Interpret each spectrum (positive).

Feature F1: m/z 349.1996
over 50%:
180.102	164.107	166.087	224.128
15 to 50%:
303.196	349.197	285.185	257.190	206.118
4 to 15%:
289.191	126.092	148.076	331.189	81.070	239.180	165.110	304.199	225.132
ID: Best ion formula, uncertain: C18H30NaO5+. The call may need more than this one scan. Some main peaks are unassigned, so the spectrum may be mixed.

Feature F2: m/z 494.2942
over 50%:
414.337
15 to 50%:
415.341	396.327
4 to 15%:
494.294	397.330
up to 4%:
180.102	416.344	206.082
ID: Ion C27H44NO5S+, likely [M+H]+ of C27H43NO5S; structure open.
Peaks:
  396.327 C27H42NO+ (loss of H2O4S)
  414.337 C27H44NO2+ (loss of SO3)
  494.294 C27H44NO5S+ (precursor)

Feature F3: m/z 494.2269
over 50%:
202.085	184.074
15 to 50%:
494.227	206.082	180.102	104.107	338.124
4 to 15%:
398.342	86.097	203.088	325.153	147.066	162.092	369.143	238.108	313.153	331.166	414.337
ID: Formula candidates: C25H33N3NaO6+ (92% of fragment height). Fragments with one fitting formula: 147.066 C6H11O4+, 104.107 C5H14NO+, 86.097 C5H12N+.

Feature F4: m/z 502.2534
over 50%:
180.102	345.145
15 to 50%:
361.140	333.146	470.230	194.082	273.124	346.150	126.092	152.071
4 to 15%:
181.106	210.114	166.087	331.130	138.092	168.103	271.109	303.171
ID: Fragments with one fitting formula: 168.103 C9H14NO2+, 166.087 C9H12NO2+, 152.071 C8H10NO2+, 138.092 C8H12NO+, 126.092 C7H12NO+.

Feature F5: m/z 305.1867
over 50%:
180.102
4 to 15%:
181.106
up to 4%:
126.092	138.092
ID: Formula candidates: C17H25N2O3+ (83% of fragment height). The first would be C17H24N2O3 as [M+H]+.

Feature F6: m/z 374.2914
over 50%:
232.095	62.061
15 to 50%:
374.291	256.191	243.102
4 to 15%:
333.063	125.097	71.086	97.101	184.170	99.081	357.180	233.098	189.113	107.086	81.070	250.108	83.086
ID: Best ion formula, uncertain: C20H40NO5+.
Peaks:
  62.061 C2H8NO+
  71.086 C5H11+
  81.070 C6H9+
  83.086 C6H11+
  97.101 C7H13+
  99.081 C6H11O+
  107.086 C8H11+
  125.097 C8H13O+
  184.170 C11H22NO+
  189.113 C9H17O4+
  256.191 C14H26NO3+
  374.291 C20H40NO5+ (precursor)

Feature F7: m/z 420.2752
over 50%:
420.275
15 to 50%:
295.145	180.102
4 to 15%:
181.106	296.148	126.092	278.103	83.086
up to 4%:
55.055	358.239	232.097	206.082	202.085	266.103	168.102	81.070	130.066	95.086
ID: Fragments with one fitting formula: 126.092 C7H12NO+, 83.086 C6H11+, 55.055 C4H7+.

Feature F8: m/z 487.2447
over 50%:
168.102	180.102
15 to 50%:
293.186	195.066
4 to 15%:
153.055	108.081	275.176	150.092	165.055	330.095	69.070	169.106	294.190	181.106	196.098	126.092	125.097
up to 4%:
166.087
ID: Formula candidates: C26H35N2O7+ (84% of fragment height). Assuming C26H35N2O7+: main product ions: 293.186 C16H25N2O3+, 275.176 C16H23N2O2+, 196.098 C10H14NO3+, 195.066 C10H11O4+, 180.102 C10H14NO2+, 168.102 C9H14NO2+, 165.055 C9H9O3+, 153.055 C8H9O3+, 150.092 C9H12NO+, 126.092 C7H12NO+, 125.097 C8H13O+, 108.081 C7H10N+, 69.070 C5H9+.

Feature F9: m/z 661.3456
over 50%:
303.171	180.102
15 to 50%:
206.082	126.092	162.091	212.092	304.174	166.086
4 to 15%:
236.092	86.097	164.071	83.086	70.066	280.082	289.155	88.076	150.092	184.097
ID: Formula candidates: C33H49N4O10+ (100% of fragment height). Fragments with one fitting formula: 162.091 C10H12NO+, 150.092 C9H12NO+, 126.092 C7H12NO+, 88.076 C4H10NO+, 86.097 C5H12N+, 83.086 C6H11+, 70.066 C4H8N+.

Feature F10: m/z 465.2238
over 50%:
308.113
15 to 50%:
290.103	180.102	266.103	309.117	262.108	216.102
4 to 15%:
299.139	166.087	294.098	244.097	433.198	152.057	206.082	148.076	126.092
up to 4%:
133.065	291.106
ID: Formula candidates: C23H33N2O8+ (85% of fragment height). Assuming C23H33N2O8+: assigned ions: 433.198 C22H29N2O7+, 308.113 C15H18NO6+, 299.139 C17H19N2O3+, 294.098 C14H16NO6+, 290.103 C15H16NO5+, 266.103 C13H16NO5+, 262.108 C14H16NO4+, 244.097 C14H14NO3+, 216.102 C13H14NO2+, 206.082 C11H12NO3+, 180.102 C10H14NO2+, 166.087 C9H12NO2+, 148.076 C9H10NO+, 126.092 C7H12NO+.

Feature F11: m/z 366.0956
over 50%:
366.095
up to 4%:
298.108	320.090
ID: Ion C18H17NNaO6+, likely [M+Na]+ of C18H17NO6; structure open. This ion alone may not settle the call.
Peaks:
  298.108 C17H16NO4+ (loss of CHNaO2)
  320.090 C17H15NNaO4+ (loss of CH2O2)
  366.095 C18H17NNaO6+ (precursor)

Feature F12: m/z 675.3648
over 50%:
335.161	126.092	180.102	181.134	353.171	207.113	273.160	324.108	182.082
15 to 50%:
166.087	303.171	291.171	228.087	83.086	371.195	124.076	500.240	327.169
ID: Formula candidates: C39H51N2O8+ (96% of fragment height). Fragments with one fitting formula: 126.092 C7H12NO+, 124.076 C7H10NO+, 83.086 C6H11+.

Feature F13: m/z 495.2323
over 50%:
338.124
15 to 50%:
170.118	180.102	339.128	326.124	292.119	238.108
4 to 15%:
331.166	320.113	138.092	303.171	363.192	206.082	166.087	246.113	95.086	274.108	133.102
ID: Best ion formula, uncertain: C24H35N2O9+.
Peaks:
  95.086 C7H11+
  133.102 C10H13+
  138.092 C8H12NO+
  166.087 C9H12NO2+
  170.118 C9H16NO2+
  180.102 C10H14NO2+
  206.082 C11H12NO3+
  238.108 C12H16NO4+
  246.113 C14H16NO3+
  274.108 C15H16NO4+
  292.119 C15H18NO5+
  303.171 C17H23N2O3+
  320.113 C16H18NO6+
  326.124 C15H20NO7+
  331.166 C18H23N2O4+
  338.124 C16H20NO7+
  363.192 C19H27N2O5+

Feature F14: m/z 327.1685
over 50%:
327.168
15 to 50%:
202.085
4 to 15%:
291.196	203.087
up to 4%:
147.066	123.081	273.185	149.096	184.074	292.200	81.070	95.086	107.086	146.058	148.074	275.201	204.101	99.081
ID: Fragments with one fitting formula: 147.066 C6H11O4+, 123.081 C8H11O+.

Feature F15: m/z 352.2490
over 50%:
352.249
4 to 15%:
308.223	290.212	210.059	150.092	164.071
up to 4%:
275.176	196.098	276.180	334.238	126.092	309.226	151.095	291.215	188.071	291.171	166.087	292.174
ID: Best ion formula, uncertain: C20H34NO4+.
Peaks:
  126.092 C7H12NO+
  150.092 C9H12NO+
  164.071 C9H10NO2+
  166.087 C9H12NO2+
  188.071 C11H10NO2+
  196.098 C10H14NO3+
  290.212 C18H28NO2+ (loss of C2H6O2)
  308.223 C18H30NO3+ (loss of C2H4O)
  334.238 C20H32NO3+ (loss of H2O)
  352.249 C20H34NO4+ (precursor)

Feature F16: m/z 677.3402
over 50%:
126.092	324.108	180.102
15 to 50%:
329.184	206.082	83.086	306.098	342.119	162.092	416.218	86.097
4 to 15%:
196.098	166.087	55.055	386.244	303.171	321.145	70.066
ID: Formula candidates: C33H49N4O11+ (100% of fragment height). Fragments with one fitting formula: 126.092 C7H12NO+, 86.097 C5H12N+, 83.086 C6H11+, 70.066 C4H8N+, 55.055 C4H7+.

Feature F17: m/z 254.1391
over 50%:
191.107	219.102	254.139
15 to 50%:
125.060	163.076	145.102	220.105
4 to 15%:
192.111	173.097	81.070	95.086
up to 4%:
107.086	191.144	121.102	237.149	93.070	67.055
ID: [M+NH4]+ of C13H16O4; best candidate, uncertain: Ibuprofen carboxy acid, CC(Cc1ccc(C(C)C(=O)O)cc1)C(=O)O.
Peaks:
  81.070 C6H9+
  95.086 C7H11+
  125.060 C7H9O2+
  145.102 C11H13+
  163.076 C10H11O2+ (loss of C3H9NO2)
  173.097 C12H13O+ (loss of CH7NO3)
  191.107 C12H15O2+ (loss of CH5NO2)
  219.102 C13H15O3+ (loss of H2O + NH3)
  254.139 C13H20NO4+ (precursor)
Ranked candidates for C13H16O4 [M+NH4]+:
  Ibuprofen carboxy acid, CC(Cc1ccc(C(C)C(=O)O)cc1)C(=O)O (0.63)
  other (0.37)

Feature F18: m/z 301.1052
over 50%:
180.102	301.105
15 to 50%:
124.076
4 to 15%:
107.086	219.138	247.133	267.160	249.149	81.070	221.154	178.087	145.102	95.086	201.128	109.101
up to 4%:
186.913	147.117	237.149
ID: Composition C15H18NaO5+; not identified further. This ion alone may not settle the call. Some main peaks are unassigned, so the spectrum may be mixed.

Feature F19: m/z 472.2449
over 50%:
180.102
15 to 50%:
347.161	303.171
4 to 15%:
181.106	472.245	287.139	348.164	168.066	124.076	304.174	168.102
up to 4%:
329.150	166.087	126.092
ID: Formula candidates: C25H34N3O6+ (88% of fragment height). Fragments with one fitting formula: 168.066 C8H10NO3+, 124.076 C7H10NO+.

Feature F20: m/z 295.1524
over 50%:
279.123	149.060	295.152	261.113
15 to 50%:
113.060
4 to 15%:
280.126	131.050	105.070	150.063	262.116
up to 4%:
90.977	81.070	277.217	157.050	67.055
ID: Composition C14H24NaO5+; not identified further. This ion alone may not settle the call.

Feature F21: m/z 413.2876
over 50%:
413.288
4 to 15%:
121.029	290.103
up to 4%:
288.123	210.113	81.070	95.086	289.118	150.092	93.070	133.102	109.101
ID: Fragments with one fitting formula: 150.092 C9H12NO+, 133.102 C10H13+, 109.101 C8H13+, 95.086 C7H11+, 93.070 C7H9+, 81.070 C6H9+.

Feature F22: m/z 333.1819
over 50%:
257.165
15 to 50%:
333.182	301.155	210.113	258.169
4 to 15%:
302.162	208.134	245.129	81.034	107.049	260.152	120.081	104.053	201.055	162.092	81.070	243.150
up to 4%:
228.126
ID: Formula candidates: C18H25N2O4+ (84% of fragment height). Losses from the precursor: CH4O to 301.155. Fragments with one fitting formula: 120.081 C8H10N+, 107.049 C7H7O+, 81.070 C6H9+, 81.034 C5H5O+.

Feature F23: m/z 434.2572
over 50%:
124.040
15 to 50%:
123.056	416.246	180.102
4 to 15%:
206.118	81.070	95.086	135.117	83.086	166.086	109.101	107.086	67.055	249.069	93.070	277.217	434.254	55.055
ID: Formula candidates: C24H37ClN3O2+ (96% of fragment height). The first would be C24H36ClN3O2 as [M+H]+. Assuming C24H37ClN3O2+: fragments: 416.246 C24H35ClN3O+, 277.217 C18H29O2+, 206.118 C12H16NO2+, 180.102 C10H14NO2+, 166.086 C9H12NO2+, 135.117 C10H15+, 124.040 C6H6NO2+, 123.056 C6H7N2O+, 109.101 C8H13+, 107.086 C8H11+, 95.086 C7H11+, 93.070 C7H9+, 83.086 C6H11+, 81.070 C6H9+, 67.055 C5H7+, 55.055 C4H7+. Losses from the precursor: H2O to 416.246.

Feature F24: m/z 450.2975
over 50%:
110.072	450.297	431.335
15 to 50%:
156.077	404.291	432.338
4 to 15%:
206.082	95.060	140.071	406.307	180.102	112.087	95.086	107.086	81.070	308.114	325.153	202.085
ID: Losses from the precursor: CO2 to 406.307. Fragments with one fitting formula: 156.077 C6H10N3O2+, 140.071 C7H10NO2+, 112.087 C5H10N3+, 110.072 C5H8N3+, 107.086 C8H11+, 95.086 C7H11+, 95.060 C5H7N2+, 81.070 C6H9+.

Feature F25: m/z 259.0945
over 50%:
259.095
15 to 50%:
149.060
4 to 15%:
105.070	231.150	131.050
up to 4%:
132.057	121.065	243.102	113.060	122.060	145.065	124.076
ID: Ion C13H16NaO4+, likely [M+Na]+ of C13H16O4; structure open.
Peaks:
  105.070 C8H9+
  113.060 C6H9O2+
  121.065 C8H9O+
  131.050 C9H7O+
  149.060 C9H9O2+
  259.095 C13H16NaO4+ (precursor)
